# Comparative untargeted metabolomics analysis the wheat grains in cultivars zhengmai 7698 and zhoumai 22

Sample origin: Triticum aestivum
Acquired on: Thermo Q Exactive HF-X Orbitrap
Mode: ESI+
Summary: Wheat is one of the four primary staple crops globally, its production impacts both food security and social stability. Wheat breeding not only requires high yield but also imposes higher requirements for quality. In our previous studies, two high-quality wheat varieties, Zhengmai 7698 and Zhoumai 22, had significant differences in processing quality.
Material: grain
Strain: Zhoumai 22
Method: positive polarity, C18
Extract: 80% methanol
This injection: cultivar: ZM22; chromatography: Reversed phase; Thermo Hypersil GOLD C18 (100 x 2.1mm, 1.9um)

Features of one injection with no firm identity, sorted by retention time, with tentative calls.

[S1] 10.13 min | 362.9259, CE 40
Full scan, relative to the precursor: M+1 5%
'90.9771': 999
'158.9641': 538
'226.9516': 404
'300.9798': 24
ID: Likely inorganic or metal-containing ion.

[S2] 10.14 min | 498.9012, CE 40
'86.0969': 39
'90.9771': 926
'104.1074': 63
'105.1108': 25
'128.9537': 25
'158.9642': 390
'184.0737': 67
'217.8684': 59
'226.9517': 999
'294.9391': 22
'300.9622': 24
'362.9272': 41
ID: Likely salt cluster ion: C7H3O10F6Na6+.

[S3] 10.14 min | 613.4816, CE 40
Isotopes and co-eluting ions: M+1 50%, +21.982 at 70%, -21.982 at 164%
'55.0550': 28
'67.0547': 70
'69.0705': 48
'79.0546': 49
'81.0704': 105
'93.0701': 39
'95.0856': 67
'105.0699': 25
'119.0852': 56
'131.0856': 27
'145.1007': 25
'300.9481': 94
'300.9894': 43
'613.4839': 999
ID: Ion formula probably C39H65O5+.
Peak assignments: 55.0550: C4H7+; 67.0547: C5H7+; 69.0705: C5H9+; 79.0546: C6H7+; 81.0704: C6H9+; 93.0701: C7H9+; 95.0856: C7H11+; 105.0699: C8H9+; 119.0852: C9H11+; 131.0856: C10H11+; 145.1007: C11H13+; 613.4839: C39H65O5+ (precursor)

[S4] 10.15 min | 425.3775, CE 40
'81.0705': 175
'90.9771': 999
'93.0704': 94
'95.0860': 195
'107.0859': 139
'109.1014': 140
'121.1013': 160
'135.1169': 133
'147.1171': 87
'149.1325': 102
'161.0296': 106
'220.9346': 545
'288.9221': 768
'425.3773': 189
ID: Composition C30H49O+; not identified further. Some main peaks are unassigned, so the spectrum may be mixed. The spectrum may be mixed.

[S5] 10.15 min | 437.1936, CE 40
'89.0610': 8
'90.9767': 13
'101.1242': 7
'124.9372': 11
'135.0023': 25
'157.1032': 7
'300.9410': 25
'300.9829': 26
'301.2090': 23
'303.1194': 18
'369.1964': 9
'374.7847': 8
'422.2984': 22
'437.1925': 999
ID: Ion formula probably C24H30NaO6+. The call may need more than this one scan. The spectrum may be mixed.

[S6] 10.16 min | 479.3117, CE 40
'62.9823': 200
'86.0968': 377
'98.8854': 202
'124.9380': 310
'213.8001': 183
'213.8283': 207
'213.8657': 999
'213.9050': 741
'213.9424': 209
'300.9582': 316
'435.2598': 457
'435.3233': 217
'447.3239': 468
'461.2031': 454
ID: Low-mass fragments fit 86.0968 C5H12N+. Commonly read as 86.0968 (leucine or isoleucine immonium), though other structures fit. No confident formula. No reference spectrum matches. The spectrum may be mixed.

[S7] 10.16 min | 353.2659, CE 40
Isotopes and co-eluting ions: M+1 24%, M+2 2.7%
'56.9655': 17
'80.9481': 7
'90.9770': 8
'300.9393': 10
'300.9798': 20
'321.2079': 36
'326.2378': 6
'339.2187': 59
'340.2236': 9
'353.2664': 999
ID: Ion formula probably C19H38NaO4+. A better scan would help confirm this.

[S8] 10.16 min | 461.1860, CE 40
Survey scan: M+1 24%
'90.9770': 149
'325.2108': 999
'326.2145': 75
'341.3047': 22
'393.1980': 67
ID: No confident formula. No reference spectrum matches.

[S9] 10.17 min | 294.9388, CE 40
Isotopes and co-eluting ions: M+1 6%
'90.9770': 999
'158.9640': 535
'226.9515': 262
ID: Likely inorganic or metal-containing ion.

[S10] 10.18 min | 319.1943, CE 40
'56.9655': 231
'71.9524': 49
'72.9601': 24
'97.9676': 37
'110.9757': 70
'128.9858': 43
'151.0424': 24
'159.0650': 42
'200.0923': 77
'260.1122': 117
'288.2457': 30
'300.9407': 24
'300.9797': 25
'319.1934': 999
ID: No confident formula. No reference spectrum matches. The spectrum may be mixed.

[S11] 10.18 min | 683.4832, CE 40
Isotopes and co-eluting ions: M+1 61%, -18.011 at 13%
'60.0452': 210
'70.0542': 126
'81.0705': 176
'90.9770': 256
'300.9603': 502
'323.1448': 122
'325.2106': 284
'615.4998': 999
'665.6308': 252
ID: Low-mass fragments fit 81.0705 C6H9+, 60.0452 C2H6NO+. No confident formula. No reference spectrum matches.

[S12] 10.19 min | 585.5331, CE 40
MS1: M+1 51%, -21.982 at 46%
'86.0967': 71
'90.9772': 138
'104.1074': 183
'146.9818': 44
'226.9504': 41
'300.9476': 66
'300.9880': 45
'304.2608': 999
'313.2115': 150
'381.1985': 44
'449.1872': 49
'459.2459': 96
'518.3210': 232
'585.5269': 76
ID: Ion formula probably C36H70N2NaO2+. A better scan would help confirm this.
Peak assignments: 86.0967: C5H12N+; 104.1074: C5H14NO+; 304.2608: C18H35NNaO+

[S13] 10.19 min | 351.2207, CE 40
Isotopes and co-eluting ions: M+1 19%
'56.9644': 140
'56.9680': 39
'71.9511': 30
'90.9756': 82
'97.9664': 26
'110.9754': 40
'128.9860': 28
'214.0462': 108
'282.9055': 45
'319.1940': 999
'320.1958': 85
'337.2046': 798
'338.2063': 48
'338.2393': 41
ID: Formula candidates: C17H35O5S+, score 0.30. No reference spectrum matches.

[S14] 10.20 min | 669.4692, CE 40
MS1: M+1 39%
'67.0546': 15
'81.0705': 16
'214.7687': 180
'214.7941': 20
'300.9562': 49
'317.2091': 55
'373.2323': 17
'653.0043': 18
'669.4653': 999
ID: Low-mass fragments fit 81.0705 C6H9+, 67.0546 C5H7+. No confident formula. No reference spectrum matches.

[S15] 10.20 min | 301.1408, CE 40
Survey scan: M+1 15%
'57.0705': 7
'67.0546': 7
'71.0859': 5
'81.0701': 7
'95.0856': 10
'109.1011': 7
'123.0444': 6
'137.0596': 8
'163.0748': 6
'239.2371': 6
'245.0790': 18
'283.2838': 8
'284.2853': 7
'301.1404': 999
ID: Ion formula probably C16H22NaO4+.
Peak assignments: 57.0705: C4H9+; 67.0546: C5H7+; 71.0859: C5H11+; 81.0701: C6H9+; 95.0856: C7H11+; 109.1011: C8H13+; 123.0444: C7H7O2+; 137.0596: C8H9O2+; 163.0748: C10H11O2+; 245.0790: C12H14NaO4+ (C4H8 lost); 301.1404: C16H22NaO4+ (precursor)
